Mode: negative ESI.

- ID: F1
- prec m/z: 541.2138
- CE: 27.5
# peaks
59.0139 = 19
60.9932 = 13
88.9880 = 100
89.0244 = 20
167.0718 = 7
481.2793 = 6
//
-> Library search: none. Ranked ion formulas (unconfirmed): C22H37O15- 0.70; C35H29N2O4- 0.28. If right, neutral C21H36O13, [M+HCOO]-. Under C22H37O15-: peaks explained: 167.0718 C9H11O3-, 89.0244 C3H5O3-, 88.9880 C2HO4-, 60.9932 CHO3-, 59.0139 C2H3O2-.

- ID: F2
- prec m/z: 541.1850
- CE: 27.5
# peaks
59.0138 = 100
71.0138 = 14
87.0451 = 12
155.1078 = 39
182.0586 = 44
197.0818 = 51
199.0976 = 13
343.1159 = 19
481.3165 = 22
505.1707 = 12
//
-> Tentative composition C26H34ClO10-.
Peaks: m/z 59.0138 C2H3O2-; m/z 71.0138 C3H3O2-; m/z 87.0451 C4H7O2-; m/z 155.1078 C9H15O2-; m/z 182.0586 C9H10O4-•; m/z 197.0818 C10H13O4-; m/z 199.0976 C10H15O4-; m/z 343.1159 C13H24ClO8-

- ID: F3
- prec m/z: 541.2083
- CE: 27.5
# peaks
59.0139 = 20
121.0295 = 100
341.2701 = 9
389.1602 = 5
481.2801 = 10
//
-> Tentative composition C29H33O10-.
Chance of each structure for C29H34O10 [M-H]-: 0.28 10-Dehydrobaccatin V, CC(=O)OC12COC1CC(O)C1(C)C(=O)C(=O)C3=C(C)C(O)CC(O)(C(OC(=O)c4ccccc4)C21)C3(C)C; 0.03 Wallifoliol, CC(=O)OC12COC1CC(O)C1(C)C2C(OC(=O)c2ccccc2)C23CC(O)C(C)=C2C1(O)C(=O)OC3(C)C; 0.69 none of these
Peaks: m/z 59.0139 C2H3O2-; m/z 121.0295 C7H5O2-; m/z 389.1602 C21H25O7-

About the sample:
Source given for the study: Taxus wallichiana var. chinensis
MS platform: Q Exactive
Study: Reference metabolome of Taxus wallichiana var. chinensis, several tissues, redundant spectra removed
